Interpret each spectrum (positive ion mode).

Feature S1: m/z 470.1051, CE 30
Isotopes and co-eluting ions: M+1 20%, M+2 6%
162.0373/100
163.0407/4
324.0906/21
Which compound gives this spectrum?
Ranked ion formulas (unconfirmed): C19H24N3O7S2+, score 0.42. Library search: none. RT 6.0 min.

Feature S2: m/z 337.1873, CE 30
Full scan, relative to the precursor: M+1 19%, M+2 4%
86.0965/5 "C5H12N+"
114.1027/15 "C5H12N3+"
119.0494/4 "C8H7O+"
131.1292/6 "C5H15N4+"
147.0437/5 "C9H7O2+"
175.0389/35 "C10H7O3+"
207.0654/92 "C11H11O4+"
208.0687/5
320.1606/6 "C16H22N3O4+"
337.1872/100 "C16H25N4O4+ (precursor)"
Identity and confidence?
[M+H]+ of C16H24N4O4; best candidate, uncertain: Sinapoylagmatine, COc1cc(C=CC(=O)NCCCCN=C(N)N)cc(OC)c1O. Class: Cinnamic acids and derivatives. Confidence 0.65. RT 5.9 min.
Structure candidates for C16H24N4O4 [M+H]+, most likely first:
- Sinapoylagmatine, COc1cc(C=CC(=O)NCCCCN=C(N)N)cc(OC)c1O (0.65)
- something else (0.35)

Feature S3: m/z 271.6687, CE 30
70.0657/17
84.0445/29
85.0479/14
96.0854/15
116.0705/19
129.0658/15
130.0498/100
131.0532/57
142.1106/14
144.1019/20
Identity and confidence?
By mass alone: 70.0657 C4H8N+. Often a marker: 70.0657 (proline immonium); isomers are possible. No confident formula. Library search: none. The spectrum may be mixed. RT 5.6 min.

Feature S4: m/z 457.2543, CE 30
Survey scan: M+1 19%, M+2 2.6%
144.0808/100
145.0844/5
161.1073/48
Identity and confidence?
By mass alone: 161.1073 C10H13N2+, 144.0808 C10H10N+. No confident formula. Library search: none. RT 5.1 min.

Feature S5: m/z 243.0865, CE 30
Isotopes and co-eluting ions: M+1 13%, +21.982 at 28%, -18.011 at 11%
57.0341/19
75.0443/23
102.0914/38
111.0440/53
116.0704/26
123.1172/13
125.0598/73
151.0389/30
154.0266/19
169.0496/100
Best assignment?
Losses from the precursor: C5H8O4 to 111.0440. By mass alone: 125.0598 C7H9O2+, 111.0440 C6H7O2+, 75.0443 C3H7O2+, 57.0341 C3H5O+. No confident formula. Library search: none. RT 4.9 min.

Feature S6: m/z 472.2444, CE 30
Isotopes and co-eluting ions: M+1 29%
70.0657/6 "C4H8N+"
72.0812/8 "C4H10N+"
112.1124/4 "C7H14N+"
163.0390/36 "C9H7O3+"
220.0971/62 "C12H14NO3+"
222.1124/4 "C12H16NO3+"
236.1281/7 "C13H18NO3+"
293.1863/4 "C16H25N2O3+"
310.2124/16 "C16H28N3O3+"
472.2439/100 "C25H34N3O6+ (precursor)"
Annotation?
[M+H]+ of C25H33N3O6; best candidate, uncertain: O=C(C=Cc1ccc(O)c(O)c1)NCCCNCCCCNC(=O)CCc1ccc(O)c(O)c1. Class: Phenols. Confidence 0.62. RT 5.8 min.
Structure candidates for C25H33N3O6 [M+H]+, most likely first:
- O=C(C=Cc1ccc(O)c(O)c1)NCCCNCCCCNC(=O)CCc1ccc(O)c(O)c1 (0.62)
- something else (0.38)

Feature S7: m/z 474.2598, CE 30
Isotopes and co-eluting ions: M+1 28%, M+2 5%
72.0812/5 "C4H10N+"
123.0440/19 "C7H7O2+ (piece *Cc1ccc(O)c(O)c1)"
165.0547/19 "C9H9O3+ (piece *C(=O)CCc1ccc(O)c(O)c1)"
222.1125/97 "C12H16NO3+ (piece *CCCNC(=O)CCc1ccc(O)c(O)c1)"
223.1160/6
236.1282/8 "C13H18NO3+ (piece *CCCCNC(=O)CCc1ccc(O)c(O)c1)"
474.2596/100 "C25H36N3O6+ (precursor)"
Identity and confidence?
[M+H]+ of C25H35N3O6, probably Di-dihydrocaffeoyl spermidine, O=C(CCc1ccc(O)c(O)c1)NCCCCNCCCNC(=O)CCc1ccc(O)c(O)c1. Class: Phenols. Confidence 0.82. RT 5.7 min.
Structure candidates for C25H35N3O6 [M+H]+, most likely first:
- Di-dihydrocaffeoyl spermidine, O=C(CCc1ccc(O)c(O)c1)NCCCCNCCCNC(=O)CCc1ccc(O)c(O)c1 (0.82)
- NCCCCN(CCCNC(=O)CCc1ccc(O)c(O)c1)C(=O)CCc1ccc(O)c(O)c1 (0.06)
- NCCCNCCCCN(C(=O)CCc1ccc(O)c(O)c1)C(=O)CCc1ccc(O)c(O)c1 (0.03)
- NCCCN(CCCCNC(=O)CCc1ccc(O)c(O)c1)C(=O)CCc1ccc(O)c(O)c1 (0.03)
- something else (0.06)

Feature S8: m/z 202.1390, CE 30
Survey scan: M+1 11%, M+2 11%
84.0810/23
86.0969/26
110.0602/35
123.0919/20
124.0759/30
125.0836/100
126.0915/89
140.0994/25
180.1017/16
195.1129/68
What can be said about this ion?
By mass alone: 86.0969 C5H12N+, 84.0810 C5H10N+. Often a marker: 86.0969 (leucine or isoleucine immonium), 84.0810 (lysine or pipecolate immonium); isomers are possible. No confident formula. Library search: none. RT 5.8 min.

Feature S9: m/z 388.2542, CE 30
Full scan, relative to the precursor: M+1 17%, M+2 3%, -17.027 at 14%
87.0442/44 "C4H7O2+"
89.0597/100 "C4H9O2+ (piece *CCOCCO)"
131.0709/10 "C6H11O3+"
133.0860/60
177.1125/20 "C8H17O4+ (piece *CCOCCOCCOCCO)"
219.1222/21
307.1758/23 "C14H27O7+"
370.2438/10 "C16H36NO8+"
371.2274/80 "C16H35O9+"
388.2526/43 "C16H38NO9+ (precursor)"
Which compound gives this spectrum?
[M+NH4]+ of C16H34O9, probably Octaethylene glycol, OCCOCCOCCOCCOCCOCCOCCOCCO. Confidence 0.87. RT 5.2 min.
Structure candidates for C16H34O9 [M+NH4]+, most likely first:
- Octaethylene glycol, OCCOCCOCCOCCOCCOCCOCCOCCO (0.87)
- something else (0.13)

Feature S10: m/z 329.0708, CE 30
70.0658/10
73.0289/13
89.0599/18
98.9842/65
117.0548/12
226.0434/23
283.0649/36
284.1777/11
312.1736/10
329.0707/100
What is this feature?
Losses from the precursor: CH2O2 to 283.0649. By mass alone: 117.0548 C5H9O3+, 89.0599 C4H9O2+, 73.0289 C3H5O2+, 70.0658 C4H8N+. Often a marker: 89.0599 (polyethylene glycol unit), 70.0658 (proline immonium); isomers are possible. Ranked ion formulas (unconfirmed): C9H14N4NaO8+, score 0.26. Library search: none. The spectrum may be mixed. RT 6.1 min.

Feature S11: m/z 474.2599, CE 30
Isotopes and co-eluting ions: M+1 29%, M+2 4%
72.0812/5 "C4H10N+"
123.0439/16 "C7H7O2+ (piece *Cc1ccc(O)c(O)c1)"
165.0546/16 "C9H9O3+ (piece *C(=O)CCc1ccc(O)c(O)c1)"
222.1124/89 "C12H16NO3+ (piece *CCCNC(=O)CCc1ccc(O)c(O)c1)"
223.1159/7
236.1279/7 "C13H18NO3+ (piece *CCCCNC(=O)CCc1ccc(O)c(O)c1)"
474.2596/100 "C25H36N3O6+ (precursor)"
What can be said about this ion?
[M+H]+ of C25H35N3O6, probably Di-dihydrocaffeoyl spermidine, O=C(CCc1ccc(O)c(O)c1)NCCCCNCCCNC(=O)CCc1ccc(O)c(O)c1. Confidence 0.82. RT 4.9 min.
Structure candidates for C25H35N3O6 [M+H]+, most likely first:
- Di-dihydrocaffeoyl spermidine, O=C(CCc1ccc(O)c(O)c1)NCCCCNCCCNC(=O)CCc1ccc(O)c(O)c1 (0.82)
- NCCCCN(CCCNC(=O)CCc1ccc(O)c(O)c1)C(=O)CCc1ccc(O)c(O)c1 (0.06)
- NCCCNCCCCN(C(=O)CCc1ccc(O)c(O)c1)C(=O)CCc1ccc(O)c(O)c1 (0.03)
- NCCCN(CCCCNC(=O)CCc1ccc(O)c(O)c1)C(=O)CCc1ccc(O)c(O)c1 (0.03)
- something else (0.06)

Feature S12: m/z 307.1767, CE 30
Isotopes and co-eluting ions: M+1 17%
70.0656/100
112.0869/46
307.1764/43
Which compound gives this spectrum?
Ranked ion formulas (unconfirmed): C15H23N4O3+, score 0.89. If right, neutral C15H22N4O3, [M+H]+. Under C15H23N4O3+: fragment formulas: 112.0869 C5H10N3+, 70.0656 C4H8N+. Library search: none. RT 5.5 min.

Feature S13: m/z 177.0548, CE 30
88.0217/20
117.0335/12 "C8H5O+"
121.1010/22
135.0440/21 "C8H7O2+"
145.0283/15 "C9H5O2+"
146.9612/20
149.0235/100 "C8H5O3+"
149.0598/31 "C9H9O2+"
163.0390/33 "C9H7O3+"
177.0546/71 "C10H9O3+ (precursor)"
Best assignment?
[M+H-H2O]+ of C10H10O4; a weak lead is IsoFerulic acid, COc1ccc(C=CC(=O)O)cc1O or something close to it. Confidence 0.59. The spectrum may be mixed. RT 5.8 min.
Structure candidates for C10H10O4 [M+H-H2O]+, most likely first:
- IsoFerulic acid, COc1ccc(C=CC(=O)O)cc1O (0.24)
- Methyl caffeate, COC(=O)C=Cc1ccc(O)c(O)c1 (0.13)
- something else (0.63)

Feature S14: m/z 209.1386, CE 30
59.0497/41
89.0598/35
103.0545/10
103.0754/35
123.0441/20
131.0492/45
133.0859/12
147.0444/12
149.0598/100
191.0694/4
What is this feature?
Composition C9H21O5+; not identified further. Some main peaks are unassigned, so the spectrum may be mixed. The spectrum may be mixed. RT 5.0 min.

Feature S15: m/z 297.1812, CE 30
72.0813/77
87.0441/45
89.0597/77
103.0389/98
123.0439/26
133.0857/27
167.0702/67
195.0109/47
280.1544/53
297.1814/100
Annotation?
Losses from the precursor: NH3 to 280.1544. By mass alone: 103.0389 C4H7O3+, 89.0597 C4H9O2+, 87.0441 C4H7O2+, 72.0813 C4H10N+. Often a marker: 89.0597 (polyethylene glycol unit); isomers are possible. No confident formula. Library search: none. The spectrum may be mixed. RT 4.8 min.

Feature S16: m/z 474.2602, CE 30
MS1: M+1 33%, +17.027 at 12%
72.0813/5 "C4H10N+"
100.0757/4 "C5H10NO+"
103.0389/4 "C4H7O3+"
123.0441/20 "C7H7O2+ (piece *Cc1ccc(O)c(O)c1)"
165.0549/18 "C9H9O3+ (piece *C(=O)CCc1ccc(O)c(O)c1)"
222.1128/90 "C12H16NO3+ (piece *CCCNC(=O)CCc1ccc(O)c(O)c1)"
223.1160/7
236.1285/8 "C13H18NO3+ (piece *CCCCNC(=O)CCc1ccc(O)c(O)c1)"
474.2594/100 "C25H36N3O6+ (precursor)"
Annotation?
[M+H]+ of C25H35N3O6, probably Di-dihydrocaffeoyl spermidine, O=C(CCc1ccc(O)c(O)c1)NCCCCNCCCNC(=O)CCc1ccc(O)c(O)c1. Class: Phenols. Confidence 0.81. RT 6.1 min.
Structure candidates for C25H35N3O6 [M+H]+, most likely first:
- Di-dihydrocaffeoyl spermidine, O=C(CCc1ccc(O)c(O)c1)NCCCCNCCCNC(=O)CCc1ccc(O)c(O)c1 (0.81)
- NCCCCN(CCCNC(=O)CCc1ccc(O)c(O)c1)C(=O)CCc1ccc(O)c(O)c1 (0.06)
- NCCCNCCCCN(C(=O)CCc1ccc(O)c(O)c1)C(=O)CCc1ccc(O)c(O)c1 (0.03)
- NCCCN(CCCCNC(=O)CCc1ccc(O)c(O)c1)C(=O)CCc1ccc(O)c(O)c1 (0.03)
- something else (0.07)

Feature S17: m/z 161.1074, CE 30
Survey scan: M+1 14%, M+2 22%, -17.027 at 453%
105.0699/5 "C8H9+"
114.9709/5
137.9867/9
138.9862/5
144.0808/100 "C10H10N+"
145.0837/5
Identity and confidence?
Ion C10H13N2+, likely [M+H]+ of C10H12N2; structure open. A better scan would help confirm this. Confidence 0.89. RT 4.5 min.
Structure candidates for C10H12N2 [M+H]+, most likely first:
- Tryptamine, NCCc1c[nH]c2ccccc12 (0.27)
- something else (0.73)

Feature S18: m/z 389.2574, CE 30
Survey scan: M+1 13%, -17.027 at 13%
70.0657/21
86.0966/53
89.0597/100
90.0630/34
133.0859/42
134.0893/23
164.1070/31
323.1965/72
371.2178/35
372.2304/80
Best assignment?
Composition C16H38NO9+; not identified further. What was isolated is the M+1 isotope of that ion. RT 5.6 min.

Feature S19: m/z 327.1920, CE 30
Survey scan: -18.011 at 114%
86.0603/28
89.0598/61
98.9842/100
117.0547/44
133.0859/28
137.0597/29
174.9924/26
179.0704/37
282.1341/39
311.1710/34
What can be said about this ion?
Losses from the precursor: C2H7N to 282.1341. By mass alone: 117.0547 C5H9O3+, 89.0598 C4H9O2+, 86.0603 C4H8NO+. Often a marker: 89.0598 (polyethylene glycol unit); isomers are possible. No confident formula. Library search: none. RT 6.1 min.

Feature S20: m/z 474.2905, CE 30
72.0814/6
87.0442/7 "C4H7O2+"
89.0597/7 "C4H9O2+"
103.0390/9 "C4H7O3+"
123.0441/21 "C7H7O2+"
133.0854/5
165.0548/22 "C9H9O3+"
222.1127/100 "C12H16NO3+"
223.1164/6
236.1284/8 "C13H18NO3+"
Identity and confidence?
Composition C20H44NO11+; not identified further. A better scan would help confirm this. Confidence 0.94. The spectrum may be mixed. RT 6.1 min.

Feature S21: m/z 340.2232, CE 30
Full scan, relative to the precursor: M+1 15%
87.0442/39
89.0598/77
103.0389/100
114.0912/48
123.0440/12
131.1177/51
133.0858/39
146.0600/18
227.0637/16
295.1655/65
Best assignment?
Losses from the precursor: C2H7N to 295.1655. Ranked ion formulas (unconfirmed): C17H30N3O4+, score 0.71. If right, neutral C17H29N3O4, [M+H]+. Under C17H30N3O4+: peaks explained: 295.1655 C15H23N2O4+, 146.0600 C9H8NO+, 131.1177 C6H15N2O+, 123.0440 C7H7O2+, 114.0912 C6H12NO+, 103.0389 C4H7O3+, 87.0442 C4H7O2+. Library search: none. RT 5.2 min.

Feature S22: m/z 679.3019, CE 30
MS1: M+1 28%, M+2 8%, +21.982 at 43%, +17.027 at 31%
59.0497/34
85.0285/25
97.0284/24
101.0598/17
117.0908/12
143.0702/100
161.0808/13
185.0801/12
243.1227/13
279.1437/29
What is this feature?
Ranked ion formulas (unconfirmed): C27H51O19+, score 0.84. If right, neutral C27H50O19, [M+H]+. Under C27H51O19+: assigned ions: 279.1437 C12H23O7+, 243.1227 C12H19O5+, 185.0801 C9H13O4+, 161.0808 C7H13O4+, 143.0702 C7H11O3+, 117.0908 C6H13O2+, 101.0598 C5H9O2+, 97.0284 C5H5O2+, 85.0285 C4H5O2+, 59.0497 C3H7O+. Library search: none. RT 4.7 min.

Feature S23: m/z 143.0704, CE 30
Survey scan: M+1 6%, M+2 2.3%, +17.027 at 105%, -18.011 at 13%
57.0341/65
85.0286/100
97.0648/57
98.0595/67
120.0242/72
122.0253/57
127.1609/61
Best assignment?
Ion C7H11O3+, likely [M+H]+ of C7H10O3; structure open. RT 4.7 min.

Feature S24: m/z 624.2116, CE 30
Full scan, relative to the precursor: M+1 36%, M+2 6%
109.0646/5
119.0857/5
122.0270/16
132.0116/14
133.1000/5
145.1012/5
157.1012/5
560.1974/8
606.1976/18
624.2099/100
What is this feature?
Losses from the precursor: CH2O2 + H2O to 560.1974. By mass alone: 157.1012 C12H13+, 145.1012 C11H13+, 119.0857 C9H11+. No confident formula. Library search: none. RT 5.0 min.

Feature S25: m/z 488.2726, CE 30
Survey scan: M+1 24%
72.0813/23 "C4H10N+"
86.0965/23 "C5H12N+"
132.1021/9 "C6H14NO2+"
137.0597/15 "C8H9O2+"
143.1182/14 "C7H15N2O+"
165.0552/11 "C9H9O3+"
171.1128/15 "C8H15N2O2+"
222.1124/39 "C12H16NO3+"
236.1283/33 "C13H18NO3+"
488.2746/100 "C26H38N3O6+ (precursor)"
What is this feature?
Best ion formula, uncertain: C26H38N3O6+. Confidence 0.70. RT 5.8 min.

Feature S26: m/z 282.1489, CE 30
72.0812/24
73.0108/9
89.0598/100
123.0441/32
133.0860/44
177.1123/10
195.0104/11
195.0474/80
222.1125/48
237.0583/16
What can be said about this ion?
By mass alone: 123.0441 C7H7O2+, 89.0598 C4H9O2+, 72.0812 C4H10N+. Often a marker: 89.0598 (polyethylene glycol unit); isomers are possible. No confident formula. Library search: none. RT 4.8 min.

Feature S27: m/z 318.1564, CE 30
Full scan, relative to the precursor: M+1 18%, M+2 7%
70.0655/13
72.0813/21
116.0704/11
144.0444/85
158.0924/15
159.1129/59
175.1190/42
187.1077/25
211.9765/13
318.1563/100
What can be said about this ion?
Composition C14H24NO7+; not identified further. A better scan would help confirm this. RT 5.4 min.

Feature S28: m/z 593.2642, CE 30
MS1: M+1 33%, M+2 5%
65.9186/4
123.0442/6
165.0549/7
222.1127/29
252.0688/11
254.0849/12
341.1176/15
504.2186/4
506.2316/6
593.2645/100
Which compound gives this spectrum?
By mass alone: 123.0442 C7H7O2+. No confident formula. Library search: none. RT 4.8 min.

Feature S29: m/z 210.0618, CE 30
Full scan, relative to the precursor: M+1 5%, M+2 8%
72.0812/20 "C4H10N+"
73.0111/82 "C3H5S+"
104.9826/39 "C3H5S2+"
122.0964/10
132.9779/13 "C4H5OS2+"
147.0294/30 "C6H11S2+"
150.9885/8 "C4H7O2S2+"
152.0341/7
175.0246/100 "C7H11OS2+"
193.0355/20 "C7H13O2S2+"
What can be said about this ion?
Best ion formula, uncertain: C7H16NO2S2+. Confidence 0.55. RT 4.9 min.

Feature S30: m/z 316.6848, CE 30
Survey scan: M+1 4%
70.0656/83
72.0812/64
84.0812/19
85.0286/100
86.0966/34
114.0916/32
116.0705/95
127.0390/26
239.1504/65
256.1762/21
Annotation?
By mass alone: 116.0705 C5H10NO2+, 114.0916 C6H12NO+, 86.0966 C5H12N+, 85.0286 C4H5O2+, 84.0812 C5H10N+, 72.0812 C4H10N+, 70.0656 C4H8N+. Often a marker: 86.0966 (leucine or isoleucine immonium), 84.0812 (lysine or pipecolate immonium), 70.0656 (proline immonium); isomers are possible. No confident formula. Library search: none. RT 5.4 min.

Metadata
Instrument: Thermo Scientific Q Exactive Plus
